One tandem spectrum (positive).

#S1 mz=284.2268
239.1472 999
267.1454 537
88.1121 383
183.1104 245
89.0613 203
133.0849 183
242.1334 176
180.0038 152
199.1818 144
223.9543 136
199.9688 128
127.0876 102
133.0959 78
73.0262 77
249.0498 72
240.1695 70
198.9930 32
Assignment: No annotation. Retention time: 16.5 min.

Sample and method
Organism: Rattus norvegicus
Run details: treatment: 10 minutes exercise; material: isolated skeletal muscle mitochondria (gastrocnemius); method: positive mode; strain: low capacity runner (LCR)
Dataset: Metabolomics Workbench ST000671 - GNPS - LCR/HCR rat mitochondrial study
